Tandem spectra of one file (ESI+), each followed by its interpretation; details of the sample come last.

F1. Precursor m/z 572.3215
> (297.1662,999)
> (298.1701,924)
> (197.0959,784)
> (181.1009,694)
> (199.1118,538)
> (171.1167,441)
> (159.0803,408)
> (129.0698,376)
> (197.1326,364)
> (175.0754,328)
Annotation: Ion C32H46NO8+, likely [M+NH4]+ of C32H42O8; structure open. Confidence 0.77. It comes off at 269 s.
Peak formulas, by exact mass: 298.1701 C23H22+•; 199.1118 C14H15O+; 197.1326 C15H17+; 197.0959 C14H13O+; 181.1009 C14H13+; 175.0754 C11H11O2+; 171.1167 C13H15+; 159.0803 C11H11O+; 129.0698 C10H9+

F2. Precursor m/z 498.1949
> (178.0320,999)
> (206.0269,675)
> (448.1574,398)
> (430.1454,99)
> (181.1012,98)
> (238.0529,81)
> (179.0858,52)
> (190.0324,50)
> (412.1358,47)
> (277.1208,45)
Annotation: Best ion formula, uncertain: C27H32NO6S+. Another ion of the same compound would help confirm this. Confidence 0.77. It comes off at 276 s.
Peak formulas, by exact mass: 448.1574 C26H26NO4S+ (CH6O2 lost); 430.1454 C26H24NO3S+ (CH8O3 lost); 412.1358 C26H22NO2S+ (CH10O4 lost); 277.1208 C19H17O2+; 238.0529 C11H12NO3S+; 206.0269 C10H8NO2S+; 190.0324 C10H8NOS+; 181.1012 C14H13+; 179.0858 C14H11+; 178.0320 C9H8NOS+

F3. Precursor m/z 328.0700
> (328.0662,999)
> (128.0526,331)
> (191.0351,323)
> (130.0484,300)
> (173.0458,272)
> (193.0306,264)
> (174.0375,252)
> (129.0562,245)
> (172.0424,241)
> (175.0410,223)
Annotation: Unassigned. It comes off at 246 s.

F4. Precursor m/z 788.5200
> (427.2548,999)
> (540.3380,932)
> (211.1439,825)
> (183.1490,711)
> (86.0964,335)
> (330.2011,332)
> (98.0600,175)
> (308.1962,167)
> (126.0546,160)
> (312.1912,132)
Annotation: Fragments with one fitting formula: 98.0600 C5H8NO+, 86.0964 C5H12N+. Possible markers: 86.0964 (leucine or isoleucine immonium). It comes off at 252 s.

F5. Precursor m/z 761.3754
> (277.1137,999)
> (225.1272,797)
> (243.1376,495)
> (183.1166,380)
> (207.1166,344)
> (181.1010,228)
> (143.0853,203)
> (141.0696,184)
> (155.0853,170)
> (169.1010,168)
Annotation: Fragments with one fitting formula: 169.1010 C13H13+, 155.0853 C12H11+, 143.0853 C11H11+, 141.0696 C11H9+. It comes off at 250 s.

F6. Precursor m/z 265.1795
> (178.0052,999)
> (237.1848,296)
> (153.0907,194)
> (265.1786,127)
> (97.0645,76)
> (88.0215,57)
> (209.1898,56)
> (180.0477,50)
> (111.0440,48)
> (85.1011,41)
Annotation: Best ion formula, uncertain: C16H25O3+. This scan alone may not settle the call. Some main peaks are unassigned, so the spectrum may be mixed. It comes off at 273 s.

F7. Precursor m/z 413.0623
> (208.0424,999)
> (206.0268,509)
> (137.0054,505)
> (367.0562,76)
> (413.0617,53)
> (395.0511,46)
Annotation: Reads as iron adduct ion (FeC12H23NO11+). Confidence 0.50. It comes off at 261 s.

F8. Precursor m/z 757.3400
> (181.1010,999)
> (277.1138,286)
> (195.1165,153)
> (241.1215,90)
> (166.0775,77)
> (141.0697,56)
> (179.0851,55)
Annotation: Candidate ion formulas, none certain: C33H58O17P+ (94% of fragment height). Fragments with one fitting formula: 141.0697 C11H9+. It comes off at 242 s.

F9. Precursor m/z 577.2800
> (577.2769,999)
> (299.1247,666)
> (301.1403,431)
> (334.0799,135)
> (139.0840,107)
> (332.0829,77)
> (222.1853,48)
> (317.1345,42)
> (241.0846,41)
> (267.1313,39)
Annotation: Ion C32H42NaO8+, likely [M+Na]+ of C32H42O8; structure open. Another ion of the same compound would help confirm this. Confidence 0.71. It comes off at 269 s.
Peak formulas, by exact mass: 577.2769 C32H42NaO8+ (precursor); 334.0799 C18H15NaO5+•; 317.1345 C16H22NaO5+; 301.1403 C16H22NaO4+; 299.1247 C16H20NaO4+

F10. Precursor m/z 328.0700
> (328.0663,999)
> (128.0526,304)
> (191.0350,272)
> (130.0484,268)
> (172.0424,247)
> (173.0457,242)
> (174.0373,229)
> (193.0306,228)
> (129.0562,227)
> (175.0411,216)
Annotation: No confident match or formula. It comes off at 228 s.

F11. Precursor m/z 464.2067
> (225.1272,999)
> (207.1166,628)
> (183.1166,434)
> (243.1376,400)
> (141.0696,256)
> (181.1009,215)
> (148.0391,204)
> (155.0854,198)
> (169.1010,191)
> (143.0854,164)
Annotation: Best ion formula, uncertain: C27H30NO6+. Confidence 0.68. It comes off at 272 s.
Peak formulas, by exact mass: 243.1376 C16H19O2+; 225.1272 C16H17O+; 207.1166 C16H15+; 183.1166 C14H15+; 181.1009 C14H13+; 169.1010 C13H13+; 155.0854 C12H11+; 148.0391 C8H6NO2+; 143.0854 C11H11+; 141.0696 C11H9+

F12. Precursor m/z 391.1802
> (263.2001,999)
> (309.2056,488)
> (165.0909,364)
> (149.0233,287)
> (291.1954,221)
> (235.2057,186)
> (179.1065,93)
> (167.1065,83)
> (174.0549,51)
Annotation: Candidate ion formulas, none certain: C19H27N4O3S+ (92% of fragment height). It comes off at 265 s.

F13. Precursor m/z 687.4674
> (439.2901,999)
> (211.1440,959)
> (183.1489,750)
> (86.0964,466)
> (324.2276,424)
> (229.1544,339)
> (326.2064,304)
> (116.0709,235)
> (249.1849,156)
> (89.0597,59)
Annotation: Fragments with one fitting formula: 116.0709 C5H10NO2+, 89.0597 C4H9O2+, 86.0964 C5H12N+. Possible markers: 86.0964 (leucine or isoleucine immonium). It comes off at 268 s.

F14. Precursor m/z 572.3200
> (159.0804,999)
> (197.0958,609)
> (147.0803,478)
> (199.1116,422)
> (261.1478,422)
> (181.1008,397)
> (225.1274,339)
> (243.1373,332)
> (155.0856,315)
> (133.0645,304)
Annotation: Ion C32H46NO8+, likely [M+NH4]+ of C32H42O8; structure open. Confidence 0.77. It comes off at 276 s.
Peak formulas, by exact mass: 261.1478 C16H21O3+; 243.1373 C16H19O2+; 225.1274 C16H17O+; 199.1116 C14H15O+; 197.0958 C14H13O+; 181.1008 C14H13+; 159.0804 C11H11O+; 155.0856 C12H11+; 147.0803 C10H11O+; 133.0645 C9H9O+

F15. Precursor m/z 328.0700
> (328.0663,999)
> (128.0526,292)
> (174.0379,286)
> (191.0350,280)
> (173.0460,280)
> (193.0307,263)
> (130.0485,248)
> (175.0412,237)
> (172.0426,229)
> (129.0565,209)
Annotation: No confident match or formula. It comes off at 241 s.

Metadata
Organism or sample type: Pseudomonas
Mass spectrometer: Q Exactive
Dataset: Fractions Pseudomonas
Accession: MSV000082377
